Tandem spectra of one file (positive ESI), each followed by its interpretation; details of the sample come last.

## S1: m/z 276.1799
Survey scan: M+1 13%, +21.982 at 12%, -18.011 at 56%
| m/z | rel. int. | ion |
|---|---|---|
| 52.0503 | 116 |  |
| 57.0708 | 196 | C4H9+ |
| 105.0336 | 999 | C7H5O+ |
| 109.1013 | 121 | C8H13+ |
| 111.0442 | 495 | C6H7O2+ |
| 113.0601 | 289 | C6H9O2+ |
| 125.0965 | 301 | C8H13O+ |
| 131.0709 | 151 | C6H11O3+ |
| 153.0919 | 455 |  |
| 161.8946 | 111 |  |
| 171.1022 | 933 | C9H15O3+ |
| 181.0865 | 413 | C10H13O3+ |
| 185.0805 | 163 |  |
| 199.0978 | 576 | C10H15O4+ |
| 224.9041 | 118 |  |
| 235.1725 | 234 |  |
| 236.1228 | 117 |  |
| 241.1077 | 290 |  |
| 244.1980 | 137 |  |
Interpretation: Ion C13H26NO5+, likely [M+NH4]+ of C13H22O5; structure open. Estimated probability 0.85. Observed at 8.9 min. CE 30.

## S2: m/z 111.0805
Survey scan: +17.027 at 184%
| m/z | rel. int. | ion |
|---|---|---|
| 55.0551 | 306 | C4H7+ |
| 69.0706 | 428 | C5H9+ |
| 69.9068 | 664 |  |
| 72.9827 | 152 |  |
| 83.0861 | 303 | C6H11+ |
| 111.0808 | 999 | C7H11O+ precursor |
Interpretation: Ion C7H11O+, likely [M+H]+ of C7H10O; structure open. Estimated probability 0.70. Observed at 8.9 min. CE 30.
Chance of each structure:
5-propyloxolan-2-one, CCCC1CCC(=O)O1 as [M+H-H2O]+, p=12%
4-methylcyclohexa-2,5-dien-1-ol, CC1C=CC(O)C=C1 as [M+H]+, p=4%
something else, p=84%

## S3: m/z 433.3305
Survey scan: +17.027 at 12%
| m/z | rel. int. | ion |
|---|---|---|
| 57.0708 | 634 | C4H9+ |
| 67.9711 | 50 |  |
| 71.0862 | 999 | C5H11+ |
| 85.1016 | 747 | C6H13+ |
| 89.0604 | 191 |  |
| 133.0864 | 149 |  |
| 149.0229 | 767 | C8H5O3+ |
| 169.0866 | 325 | C9H13O3+ |
Interpretation: Ion C27H45O4+, likely [M+H]+ of C27H44O4; structure open. Class: Benzene and substituted derivatives. Estimated probability 0.90. Observed at 8.9 min. CE 30.
Chance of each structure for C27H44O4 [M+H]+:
CC(C)CCCCCCCOC(=O)c1ccccc1C(=O)OCCCCCCC(C)C, p=14%
2-O-decyl 1-O-nonyl benzene-1,2-dicarboxylate, CCCCCCCCCCOC(=O)c1ccccc1C(=O)OCCCCCCCCC, p=9%
something else, p=77%

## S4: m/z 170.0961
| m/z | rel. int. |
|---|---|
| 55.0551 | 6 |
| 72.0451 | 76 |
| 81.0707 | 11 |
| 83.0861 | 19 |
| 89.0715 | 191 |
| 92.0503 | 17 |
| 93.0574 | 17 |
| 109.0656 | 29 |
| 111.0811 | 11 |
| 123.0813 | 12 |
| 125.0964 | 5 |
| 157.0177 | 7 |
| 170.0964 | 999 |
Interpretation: Composition C12H12N+; not identified further. Observed at 8.9 min. CE 30.

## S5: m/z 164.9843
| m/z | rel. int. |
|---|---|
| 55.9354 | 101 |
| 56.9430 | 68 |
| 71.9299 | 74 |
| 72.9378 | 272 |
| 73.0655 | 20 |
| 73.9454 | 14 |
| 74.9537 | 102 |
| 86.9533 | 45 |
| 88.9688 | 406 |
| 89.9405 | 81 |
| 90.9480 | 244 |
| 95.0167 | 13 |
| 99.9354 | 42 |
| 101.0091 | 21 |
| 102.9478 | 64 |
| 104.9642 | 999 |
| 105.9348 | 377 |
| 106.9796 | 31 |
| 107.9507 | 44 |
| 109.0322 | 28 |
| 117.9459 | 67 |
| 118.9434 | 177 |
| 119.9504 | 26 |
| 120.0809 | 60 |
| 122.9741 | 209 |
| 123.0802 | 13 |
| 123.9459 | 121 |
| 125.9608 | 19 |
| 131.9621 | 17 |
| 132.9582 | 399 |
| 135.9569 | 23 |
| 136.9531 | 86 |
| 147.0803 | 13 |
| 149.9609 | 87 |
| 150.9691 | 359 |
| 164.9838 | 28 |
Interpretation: Reads as inorganic or metal-containing ion. Estimated probability 0.80. Observed at 9.0 min. CE 30.

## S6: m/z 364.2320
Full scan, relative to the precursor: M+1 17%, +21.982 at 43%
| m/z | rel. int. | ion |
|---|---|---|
| 72.9354 | 314 |  |
| 93.9972 | 227 |  |
| 97.0653 | 595 | C6H9O+ |
| 101.0602 | 513 | C5H9O2+ |
| 111.0809 | 281 | C7H11O+ |
| 115.0763 | 554 | C6H11O2+ |
| 123.0815 | 374 | C8H11O+ |
| 124.9361 | 244 |  |
| 140.1439 | 251 | C9H18N+ |
| 152.0570 | 999 |  |
| 166.1499 | 253 |  |
Interpretation: Tentative composition C17H34NO7+. This ion alone may not settle the call. Estimated probability 0.73. Observed at 9.0 min. CE 30.

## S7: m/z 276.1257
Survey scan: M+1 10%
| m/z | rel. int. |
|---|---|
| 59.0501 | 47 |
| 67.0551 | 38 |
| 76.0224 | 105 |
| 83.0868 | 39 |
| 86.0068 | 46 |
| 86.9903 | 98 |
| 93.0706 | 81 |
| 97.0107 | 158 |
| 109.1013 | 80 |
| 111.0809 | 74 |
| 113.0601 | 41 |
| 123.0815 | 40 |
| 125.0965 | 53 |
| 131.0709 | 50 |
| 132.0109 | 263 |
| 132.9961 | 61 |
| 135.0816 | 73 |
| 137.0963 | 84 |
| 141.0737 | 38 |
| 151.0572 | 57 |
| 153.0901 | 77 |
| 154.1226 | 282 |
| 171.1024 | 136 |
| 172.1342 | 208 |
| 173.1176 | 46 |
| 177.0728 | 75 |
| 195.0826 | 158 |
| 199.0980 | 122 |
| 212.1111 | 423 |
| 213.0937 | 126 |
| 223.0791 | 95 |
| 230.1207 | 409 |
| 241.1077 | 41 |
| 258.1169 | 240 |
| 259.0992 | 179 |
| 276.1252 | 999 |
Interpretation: Losses from the precursor: H2O to 258.1169, CH2O2 to 230.1207, CH2O2 + H2O to 212.1111. Low-mass fragments fit 173.1176 C9H17O3+, 172.1342 C9H18NO2+, 171.1024 C9H15O3+, 154.1226 C9H16NO+, 137.0963 C9H13O+, 131.0709 C6H11O3+, 125.0965 C8H13O+, 113.0601 C6H9O2+, 111.0809 C7H11O+, 109.1013 C8H13+, 93.0706 C7H9+. Observed at 9.0 min. CE 30.

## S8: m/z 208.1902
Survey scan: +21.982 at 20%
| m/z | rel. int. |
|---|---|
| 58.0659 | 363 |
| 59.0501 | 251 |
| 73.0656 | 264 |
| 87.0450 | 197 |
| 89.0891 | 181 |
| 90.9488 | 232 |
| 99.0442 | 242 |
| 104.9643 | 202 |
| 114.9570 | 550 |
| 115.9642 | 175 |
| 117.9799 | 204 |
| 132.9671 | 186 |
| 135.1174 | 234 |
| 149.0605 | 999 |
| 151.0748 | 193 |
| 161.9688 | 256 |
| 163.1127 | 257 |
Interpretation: Tentative composition C10H26NO3+. This ion alone may not settle the call. Some main peaks are unassigned, so the spectrum may be mixed. Observed at 9.0 min. CE 30.

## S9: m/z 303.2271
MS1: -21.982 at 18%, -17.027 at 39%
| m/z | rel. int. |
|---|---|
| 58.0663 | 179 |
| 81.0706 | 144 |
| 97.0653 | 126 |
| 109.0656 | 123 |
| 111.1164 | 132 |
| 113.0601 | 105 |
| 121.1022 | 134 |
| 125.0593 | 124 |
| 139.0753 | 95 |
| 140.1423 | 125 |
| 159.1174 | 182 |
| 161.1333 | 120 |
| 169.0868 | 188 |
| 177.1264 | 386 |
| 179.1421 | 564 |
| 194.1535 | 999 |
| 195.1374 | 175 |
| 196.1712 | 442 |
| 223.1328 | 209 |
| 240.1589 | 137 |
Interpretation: Low-mass fragments fit 113.0601 C6H9O2+, 97.0653 C6H9O+, 81.0706 C6H9+. Observed at 9.0 min. CE 30.

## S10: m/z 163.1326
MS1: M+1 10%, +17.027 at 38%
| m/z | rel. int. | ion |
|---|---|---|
| 55.9353 | 35 |  |
| 71.9303 | 36 |  |
| 72.9377 | 29 |  |
| 73.0656 | 999 | C4H9O+ |
| 73.9460 | 11 |  |
| 74.0691 | 17 |  |
| 84.9603 | 29 |  |
| 86.9741 | 11 |  |
| 89.0603 | 148 | C4H9O2+ |
| 89.9404 | 29 |  |
| 90.9487 | 22 |  |
| 99.9355 | 17 |  |
| 102.9683 | 21 |  |
| 105.0336 | 12 |  |
| 105.9357 | 168 |  |
| 117.0914 | 301 | C6H13O2+ |
| 117.9348 | 26 |  |
| 118.9435 | 10 |  |
| 119.9510 | 16 |  |
| 123.9458 | 42 |  |
| 149.9605 | 42 |  |
Interpretation: [M+H]+ of C8H18O3, probably Diethylene glycol diethyl ether, CCOCCOCCOCC. Class: Organooxygen compounds. Estimated probability 0.75. Observed at 9.0 min. CE 30.
Chance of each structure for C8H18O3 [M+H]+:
Diethylene glycol diethyl ether, CCOCCOCCOCC, p=75%
3,3-diethoxybutan-2-ol, CCOC(C)(OCC)C(C)O, p=3%
something else, p=22%

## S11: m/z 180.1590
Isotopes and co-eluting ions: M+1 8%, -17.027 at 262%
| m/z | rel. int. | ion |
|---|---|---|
| 73.0656 | 999 | C4H9O+ |
| 74.0692 | 19 |  |
| 84.9604 | 164 |  |
| 89.0604 | 96 | C4H9O2+ |
| 102.9706 | 15 |  |
| 111.0231 | 10 |  |
| 117.0917 | 812 | C6H13O2+ |
| 118.0952 | 26 |  |
| 118.9497 | 12 |  |
| 121.0074 | 22 |  |
| 123.0802 | 22 |  |
| 125.0023 | 12 |  |
| 134.9968 | 12 |  |
| 139.0184 | 29 |  |
| 149.0230 | 16 |  |
| 163.1326 | 272 | C8H19O3+ |
Interpretation: [M+NH4]+ of C8H18O3, probably Diethylene glycol diethyl ether, CCOCCOCCOCC. Class: Organooxygen compounds. Estimated probability 0.75. Observed at 9.0 min. CE 30.
Chance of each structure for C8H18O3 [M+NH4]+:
Diethylene glycol diethyl ether, CCOCCOCCOCC, p=75%
something else, p=25%

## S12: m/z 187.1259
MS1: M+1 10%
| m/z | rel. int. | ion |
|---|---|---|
| 55.0551 | 23 |  |
| 67.0551 | 19 |  |
| 73.0407 | 45 |  |
| 81.0706 | 45 | C6H9+ |
| 83.0862 | 174 | C6H11+ |
| 88.0221 | 999 | C3H6NS+ |
| 89.9405 | 25 |  |
| 90.9480 | 22 |  |
| 95.0862 | 30 |  |
| 102.9478 | 20 |  |
| 105.0490 | 30 |  |
| 107.9507 | 21 |  |
| 109.1014 | 99 | C8H13+ |
| 111.0442 | 23 |  |
| 113.0601 | 17 |  |
| 116.9524 | 79 |  |
| 117.9593 | 42 |  |
| 118.9681 | 25 |  |
| 119.9751 | 55 |  |
| 122.9301 | 31 |  |
| 123.0802 | 45 |  |
| 125.0965 | 18 |  |
| 126.0548 | 25 |  |
| 127.1124 | 53 |  |
| 129.0550 | 23 |  |
| 134.9626 | 28 |  |
| 137.0597 | 27 |  |
| 140.9388 | 20 |  |
| 141.0912 | 46 |  |
| 142.0691 | 34 |  |
| 145.9551 | 31 |  |
| 151.0766 | 22 |  |
| 159.1174 | 20 |  |
| 163.9636 | 20 |  |
| 172.9924 | 24 |  |
| 187.1272 | 900 | C9H19N2S+ precursor |
Interpretation: [M+H]+ of C9H18N2S; best candidate, uncertain: 3-cyclohexyl-1,1-dimethylthiourea, CN(C)C(=S)NC1CCCCC1. Estimated probability 0.59. Observed at 9.0 min. CE 30.
Chance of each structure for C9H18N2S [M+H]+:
3-cyclohexyl-1,1-dimethylthiourea, CN(C)C(=S)NC1CCCCC1, p=59%
something else, p=41%

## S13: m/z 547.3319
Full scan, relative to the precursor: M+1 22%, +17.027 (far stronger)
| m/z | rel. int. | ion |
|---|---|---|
| 70.0994 | 68 |  |
| 72.0816 | 24 |  |
| 73.0656 | 22 |  |
| 86.0969 | 16 |  |
| 87.0450 | 84 | C4H7O2+ |
| 89.0603 | 999 | C4H9O2+ |
| 90.0636 | 27 |  |
| 104.0533 | 13 |  |
| 110.0718 | 22 |  |
| 131.0709 | 17 |  |
| 133.0863 | 416 | C6H13O3+ |
| 136.0743 | 14 |  |
| 177.1130 | 39 |  |
| 216.8513 | 11 |  |
| 222.0964 | 15 |  |
| 267.1175 | 20 |  |
| 387.7032 | 12 |  |
| 426.4327 | 12 |  |
Interpretation: [M+H]+ of C24H50O13, probably dodecaethylene glycol, OCCOCCOCCOCCOCCOCCOCCOCCOCCOCCOCCOCCO. Class: Organooxygen compounds. Estimated probability 0.83. Observed at 9.0 min. CE 30.
Chance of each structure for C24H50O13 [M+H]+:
dodecaethylene glycol, OCCOCCOCCOCCOCCOCCOCCOCCOCCOCCOCCOCCO, p=83%
something else, p=17%

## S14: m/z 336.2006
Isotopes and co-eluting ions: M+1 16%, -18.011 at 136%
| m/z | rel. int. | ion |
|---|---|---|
| 55.0547 | 79 | C4H7+ |
| 58.0659 | 242 |  |
| 59.0501 | 75 | C3H7O+ |
| 86.0969 | 77 |  |
| 95.0862 | 112 | C7H11+ |
| 97.0652 | 703 | C6H9O+ |
| 99.0442 | 271 | C5H7O2+ |
| 101.0602 | 553 | C5H9O2+ |
| 109.0656 | 182 | C7H9O+ |
| 111.0442 | 143 | C6H7O2+ |
| 113.0601 | 74 | C6H9O2+ |
| 115.0753 | 603 | C6H11O2+ |
| 120.0810 | 999 |  |
| 123.0803 | 510 | C8H11O+ |
| 125.0593 | 224 | C7H9O2+ |
| 127.0757 | 79 | C7H11O2+ |
| 139.0769 | 81 |  |
| 140.1439 | 103 |  |
| 145.0495 | 108 | C6H9O4+ |
| 157.0869 | 149 | C8H13O3+ |
| 169.0868 | 222 | C9H13O3+ |
| 177.1019 | 150 |  |
| 189.1242 | 154 |  |
| 203.0926 | 165 | C9H15O5+ |
| 205.0976 | 145 |  |
Interpretation: Composition C15H30NO7+; not identified further. This scan alone may not settle the call. Estimated probability 0.95. Observed at 9.0 min. CE 30.

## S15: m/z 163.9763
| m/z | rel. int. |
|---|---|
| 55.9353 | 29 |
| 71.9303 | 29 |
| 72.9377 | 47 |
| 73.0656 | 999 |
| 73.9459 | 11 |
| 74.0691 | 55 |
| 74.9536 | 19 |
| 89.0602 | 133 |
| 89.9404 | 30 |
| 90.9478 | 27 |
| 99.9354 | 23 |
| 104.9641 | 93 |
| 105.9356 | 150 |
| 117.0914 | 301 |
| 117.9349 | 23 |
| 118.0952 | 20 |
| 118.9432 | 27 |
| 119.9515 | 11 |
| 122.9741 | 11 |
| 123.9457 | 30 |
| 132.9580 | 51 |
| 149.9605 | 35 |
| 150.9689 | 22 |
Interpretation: Reads as inorganic or metal-containing ion. Estimated probability 0.80. Observed at 9.0 min. CE 30.

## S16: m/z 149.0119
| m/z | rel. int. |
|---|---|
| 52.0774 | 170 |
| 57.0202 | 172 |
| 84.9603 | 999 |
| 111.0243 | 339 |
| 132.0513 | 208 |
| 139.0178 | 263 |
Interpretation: Reads as inorganic or metal-containing ion. Estimated probability 0.80. Observed at 9.0 min. CE 30.

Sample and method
Sample origin: Homo sapiens
Acquired on: Agilent 6545 QTOF
Sample metadata: material: breast cancer cells; extract: 80% methanol; genotype: KDM2B knockdown (shKDM2B); strain: MDA-MB-231; chromatography: Reversed phase; Agilent InfityLab Poroshell 120 SB-C18 (100 x 2.1mm, 2.7um)
Data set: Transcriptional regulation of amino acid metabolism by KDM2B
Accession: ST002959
